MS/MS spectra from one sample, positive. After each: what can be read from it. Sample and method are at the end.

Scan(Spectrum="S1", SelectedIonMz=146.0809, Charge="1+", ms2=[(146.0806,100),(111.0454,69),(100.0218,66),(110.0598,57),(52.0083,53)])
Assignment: Ion formula probably C6H12NO3+. (p = 0.85). Elutes at 3.8 min. CE 30.
Chance of each structure: 0.30 2-deoxy-scyllo-inosamine, NC1CC(O)C(O)C(O)C1O as [M+H-H2O]+; 0.15 3-aminocyclohex-5-ene-1,2,4-triol, NC1C(O)C=CC(O)C1O as [M+H]+; 0.03 4-amino-5-hydroxy-3-oxohexanal, CC(O)C(N)C(=O)CC=O as [M+H]+; 0.52 something else
Assigned peaks: 110.0598 C6H8NO+ (loss of 2 H2O); 111.0454 C6H7O2+ (loss of H2O + NH3); 146.0806 C6H12NO3+ precursor

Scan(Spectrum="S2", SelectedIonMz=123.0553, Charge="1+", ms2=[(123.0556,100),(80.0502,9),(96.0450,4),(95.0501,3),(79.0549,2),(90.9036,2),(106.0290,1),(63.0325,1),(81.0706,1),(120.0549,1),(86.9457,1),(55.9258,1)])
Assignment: [M+H]+ of C6H6N2O; probably Nicotinamide, NC(=O)c1cccnc1 or a near isomer. Likely class: Pyridines and derivatives. (p = 0.72). Elutes at 3.8 min. CE 30.
Chance of each structure for C6H6N2O [M+H]+: 0.43 Nicotinamide, NC(=O)c1cccnc1; 0.05 Isonicotinamide, NC(=O)c1ccncc1; 0.52 something else
Assigned peaks: 80.0502 C5H6N+ (loss of HNCO); 96.0450 C5H6NO+ (loss of HCN); 106.0290 C6H4NO+ (loss of NH3); 123.0556 C6H7N2O+ precursor

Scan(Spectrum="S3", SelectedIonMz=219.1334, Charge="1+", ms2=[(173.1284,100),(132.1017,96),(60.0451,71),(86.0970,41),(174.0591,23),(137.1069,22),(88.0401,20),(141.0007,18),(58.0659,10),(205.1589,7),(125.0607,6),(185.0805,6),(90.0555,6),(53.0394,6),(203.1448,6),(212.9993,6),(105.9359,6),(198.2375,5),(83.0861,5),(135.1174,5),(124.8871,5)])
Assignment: [M+H]+ of C9H18N2O4; a weak lead is Serylleucine, CC(C)CC(NC(=O)C(N)CO)C(=O)O or something close to it. Likely class: Carboxylic acids and derivatives. (p = 0.61). Elutes at 3.8 min. CE 30.
Chance of each structure for C9H18N2O4 [M+H]+: 0.61 Serylleucine, CC(C)CC(NC(=O)C(N)CO)C(=O)O; 0.05 Ser-Ile, CCC(C)C(NC(=O)C(N)CO)C(=O)O; 0.34 something else
Assigned peaks: 53.0394 C4H5+; 58.0659 C3H8N+; 60.0451 C2H6NO+; 83.0861 C6H11+; 86.0970 C5H12N+; 88.0401 C3H6NO2+; 90.0555 C3H8NO2+; 125.0607 C7H9O2+ (loss of C2H10N2O2); 132.1017 C6H14NO2+ (loss of C3H5NO2); 137.1069 C8H13N2+ (loss of CH6O4); 173.1284 C8H17N2O2+ (loss of CH2O2)

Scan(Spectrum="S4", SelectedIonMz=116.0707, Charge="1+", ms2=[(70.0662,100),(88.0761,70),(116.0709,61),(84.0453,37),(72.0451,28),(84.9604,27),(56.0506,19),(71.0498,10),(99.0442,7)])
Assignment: Ion C5H10NO2+, likely [M+H]+ of C5H9NO2; structure open. (p = 0.77). Elutes at 3.8 min. CE 30.
Assigned peaks: 56.0506 C3H6N+ (loss of C2H4O2); 70.0662 C4H8N+ (loss of CH2O2); 71.0498 C4H7O+ (loss of CH3NO); 72.0451 C3H6NO+ (loss of C2H4O); 84.0453 C4H6NO+ (loss of CH4O); 88.0761 C4H10NO+ (loss of CO); 99.0442 C5H7O2+ (loss of NH3); 116.0709 C5H10NO2+ precursor

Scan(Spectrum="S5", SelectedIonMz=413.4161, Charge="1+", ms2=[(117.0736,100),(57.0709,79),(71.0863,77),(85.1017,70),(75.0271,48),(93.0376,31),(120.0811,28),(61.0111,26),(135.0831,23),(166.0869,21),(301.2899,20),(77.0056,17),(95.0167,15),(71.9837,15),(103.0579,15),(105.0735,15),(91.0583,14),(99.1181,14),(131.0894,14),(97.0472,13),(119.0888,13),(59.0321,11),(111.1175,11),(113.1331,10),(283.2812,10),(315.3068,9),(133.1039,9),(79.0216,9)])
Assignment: Fragments with one fitting formula: 166.0869 C9H12NO2+, 120.0811 C8H10N+, 113.1331 C8H17+, 111.1175 C8H15+, 85.1017 C6H13+, 71.0863 C5H11+. Often a marker: 120.0811 (phenylalanine immonium); isomers are possible. No formula scored well. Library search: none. Elutes at 3.9 min. CE 30.

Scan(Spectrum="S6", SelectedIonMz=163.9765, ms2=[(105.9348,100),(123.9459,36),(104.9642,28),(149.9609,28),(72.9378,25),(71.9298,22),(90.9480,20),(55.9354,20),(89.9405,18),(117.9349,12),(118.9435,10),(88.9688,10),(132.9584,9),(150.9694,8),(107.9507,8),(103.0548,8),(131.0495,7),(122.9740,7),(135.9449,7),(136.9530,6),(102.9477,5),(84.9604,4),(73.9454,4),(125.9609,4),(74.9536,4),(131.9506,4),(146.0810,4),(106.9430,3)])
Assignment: Likely inorganic or metal-containing ion. (p = 0.80). Elutes at 3.9 min. CE 30.

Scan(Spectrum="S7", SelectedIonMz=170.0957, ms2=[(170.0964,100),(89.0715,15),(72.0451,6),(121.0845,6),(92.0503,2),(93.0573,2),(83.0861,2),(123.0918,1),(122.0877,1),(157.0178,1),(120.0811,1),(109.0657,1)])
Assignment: Ion formula probably C12H12N+. Elutes at 3.9 min. CE 30.

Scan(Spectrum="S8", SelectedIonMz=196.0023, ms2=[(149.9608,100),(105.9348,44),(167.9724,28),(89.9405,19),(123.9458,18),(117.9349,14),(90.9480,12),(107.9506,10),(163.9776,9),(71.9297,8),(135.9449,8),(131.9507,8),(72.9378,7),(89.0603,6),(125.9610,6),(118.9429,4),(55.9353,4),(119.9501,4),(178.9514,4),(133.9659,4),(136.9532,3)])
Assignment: Likely inorganic or metal-containing ion. (p = 0.80). Elutes at 3.9 min. CE 30.

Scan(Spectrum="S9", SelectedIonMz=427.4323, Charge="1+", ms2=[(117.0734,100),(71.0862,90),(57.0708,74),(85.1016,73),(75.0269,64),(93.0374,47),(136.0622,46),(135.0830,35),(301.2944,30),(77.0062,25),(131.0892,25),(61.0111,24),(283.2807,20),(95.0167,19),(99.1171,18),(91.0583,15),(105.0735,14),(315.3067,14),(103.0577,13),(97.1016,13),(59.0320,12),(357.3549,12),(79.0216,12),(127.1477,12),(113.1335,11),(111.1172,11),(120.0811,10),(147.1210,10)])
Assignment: Fragments with one fitting formula: 136.0622 C5H6N5+, 120.0811 C8H10N+, 111.1172 C8H15+, 99.1171 C7H15+, 97.1016 C7H13+, 85.1016 C6H13+, 71.0862 C5H11+. Often a marker: 136.0622 (protonated adenine); isomers are possible. No formula scored well. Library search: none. Elutes at 3.9 min. CE 30.

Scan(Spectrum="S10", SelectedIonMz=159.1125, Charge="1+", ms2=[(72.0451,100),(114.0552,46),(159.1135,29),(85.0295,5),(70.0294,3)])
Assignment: [M+H]+ of C7H14N2O2; a weak lead is N,N-dimethylmorpholine-4-carboxamide, CN(C)C(=O)N1CCOCC1 or something close to it. (p = 0.51). Elutes at 3.9 min. CE 30.
Chance of each structure for C7H14N2O2 [M+H]+: 0.40 N,N-dimethylmorpholine-4-carboxamide, CN(C)C(=O)N1CCOCC1; 0.60 something else
Assigned peaks: 72.0451 C3H6NO+ (loss of C4H9NO); 85.0295 C4H5O2+ (loss of C3H10N2); 114.0552 C5H8NO2+ (loss of C2H7N); 159.1135 C7H15N2O2+ precursor

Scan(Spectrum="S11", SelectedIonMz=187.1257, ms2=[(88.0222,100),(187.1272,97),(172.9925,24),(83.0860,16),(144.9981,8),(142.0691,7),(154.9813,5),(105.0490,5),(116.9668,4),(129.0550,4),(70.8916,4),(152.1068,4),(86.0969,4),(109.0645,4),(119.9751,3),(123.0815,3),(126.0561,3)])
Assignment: Ion C9H19N2S+, likely [M+H]+ of C9H18N2S; structure open. (p = 0.72). Elutes at 3.9 min. CE 30.
Chance of each structure for C9H18N2S [M+H]+: 0.34 3-cyclohexyl-1,1-dimethylthiourea, CN(C)C(=S)NC1CCCCC1; 0.66 something else
Assigned peaks: 83.0860 C6H11+; 88.0222 C3H6NS+ (loss of C6H13N); 105.0490 C3H9N2S+ (loss of C6H10); 142.0691 C7H12NS+ (loss of C2H7N); 187.1272 C9H19N2S+ precursor

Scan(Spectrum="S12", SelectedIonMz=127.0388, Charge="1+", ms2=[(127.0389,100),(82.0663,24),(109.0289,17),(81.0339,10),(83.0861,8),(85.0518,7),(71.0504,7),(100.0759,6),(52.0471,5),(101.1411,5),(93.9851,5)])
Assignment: Ion formula probably C6H7O3+. Elutes at 3.9 min. CE 30.

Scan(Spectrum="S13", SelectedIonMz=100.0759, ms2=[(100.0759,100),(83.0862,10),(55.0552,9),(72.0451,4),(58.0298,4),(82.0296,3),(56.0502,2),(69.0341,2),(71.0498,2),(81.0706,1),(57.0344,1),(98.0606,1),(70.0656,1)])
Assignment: Ion formula probably C5H10NO+. (p = 0.85). Elutes at 3.9 min. CE 30.
Assigned peaks: 55.0552 C4H7+ (loss of CH3NO); 56.0502 C3H6N+ (loss of C2H4O); 57.0344 C3H5O+ (loss of C2H5N); 58.0298 C2H4NO+ (loss of C3H6); 69.0341 C4H5O+ (loss of CH5N); 70.0656 C4H8N+ (loss of CH2O); 71.0498 C4H7O+ (loss of CH3N); 72.0451 C3H6NO+ (loss of C2H4); 100.0759 C5H10NO+ precursor

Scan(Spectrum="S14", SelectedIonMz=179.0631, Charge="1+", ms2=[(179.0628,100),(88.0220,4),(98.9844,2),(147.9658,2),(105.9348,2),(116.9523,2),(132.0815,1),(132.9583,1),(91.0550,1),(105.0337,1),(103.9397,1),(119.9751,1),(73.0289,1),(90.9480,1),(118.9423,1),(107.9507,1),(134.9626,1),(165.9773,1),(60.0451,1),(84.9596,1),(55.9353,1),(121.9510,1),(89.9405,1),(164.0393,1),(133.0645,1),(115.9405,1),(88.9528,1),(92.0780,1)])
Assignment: Likely inorganic or metal-containing ion. (p = 0.80). Elutes at 3.9 min. CE 30.

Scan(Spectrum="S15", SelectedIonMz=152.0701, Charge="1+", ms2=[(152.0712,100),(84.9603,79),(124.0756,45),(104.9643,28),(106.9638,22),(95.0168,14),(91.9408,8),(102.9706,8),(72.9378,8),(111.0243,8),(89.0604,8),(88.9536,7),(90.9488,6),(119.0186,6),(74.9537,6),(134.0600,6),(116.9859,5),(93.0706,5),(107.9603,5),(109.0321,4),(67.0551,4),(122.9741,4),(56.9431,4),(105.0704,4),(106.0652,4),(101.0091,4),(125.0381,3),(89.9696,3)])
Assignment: Ion C8H10NO2+, likely [M+H]+ of C8H9NO2; structure open. Elutes at 3.9 min. CE 30.

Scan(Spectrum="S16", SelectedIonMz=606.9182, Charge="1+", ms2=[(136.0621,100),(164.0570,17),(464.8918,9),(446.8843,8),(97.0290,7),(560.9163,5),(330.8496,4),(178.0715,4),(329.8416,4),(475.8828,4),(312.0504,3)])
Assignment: Fragments with one fitting formula: 164.0570 C6H6N5O+, 136.0621 C5H6N5+, 97.0290 C5H5O2+. Often a marker: 136.0621 (protonated adenine); isomers are possible. No formula scored well. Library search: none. Elutes at 3.9 min. CE 30.

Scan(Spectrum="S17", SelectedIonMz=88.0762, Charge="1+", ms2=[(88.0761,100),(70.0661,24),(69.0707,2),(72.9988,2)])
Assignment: Composition C4H10NO+; not identified further. (p = 0.92). Elutes at 3.9 min. CE 30.
Chance of each structure: 0.28 Diethanolamine, OCCNCCO as [M+H-H2O]+; 0.05 1,2-dimethylaziridin-2-ol, CN1CC1(C)O as [M+H]+; 0.04 2-(1-Aziridinyl)ethanol, OCCN1CC1 as [M+H]+; 0.63 something else
Assigned peaks: 70.0661 C4H8N+ (loss of H2O); 88.0761 C4H10NO+ precursor

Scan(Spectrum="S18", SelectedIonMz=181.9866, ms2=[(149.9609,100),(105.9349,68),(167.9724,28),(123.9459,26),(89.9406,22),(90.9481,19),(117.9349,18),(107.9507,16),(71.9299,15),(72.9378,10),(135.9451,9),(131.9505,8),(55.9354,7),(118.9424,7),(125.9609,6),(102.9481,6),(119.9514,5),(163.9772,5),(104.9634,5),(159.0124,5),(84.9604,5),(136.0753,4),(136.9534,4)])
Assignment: Likely inorganic or metal-containing ion. (p = 0.80). Elutes at 3.9 min. CE 30.

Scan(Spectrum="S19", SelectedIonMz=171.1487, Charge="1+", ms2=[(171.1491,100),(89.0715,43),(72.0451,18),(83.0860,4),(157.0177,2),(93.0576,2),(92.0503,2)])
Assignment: Tentatively 3-Cyclohexyl-1,1-dimethylurea, CN(C)C(=O)NC1CCCCC1 (C9H18N2O, [M+H]+). (p = 0.66). Elutes at 4.0 min. CE 30.
Chance of each structure for C9H18N2O [M+H]+: 0.66 3-Cyclohexyl-1,1-dimethylurea, CN(C)C(=O)NC1CCCCC1; 0.34 something else
Assigned peaks: 72.0451 C3H6NO+ (loss of C6H13N); 83.0860 C6H11+ (loss of C3H8N2O); 89.0715 C3H9N2O+ (loss of C6H10); 171.1491 C9H19N2O+ precursor

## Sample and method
Organism: Homo sapiens
MS platform: Agilent 6545 QTOF
Strain: MDA-MB-231
Material: breast cancer cells
Extract: 80% methanol
Genotype: KDM2B knockdown (shKDM2B)
Sample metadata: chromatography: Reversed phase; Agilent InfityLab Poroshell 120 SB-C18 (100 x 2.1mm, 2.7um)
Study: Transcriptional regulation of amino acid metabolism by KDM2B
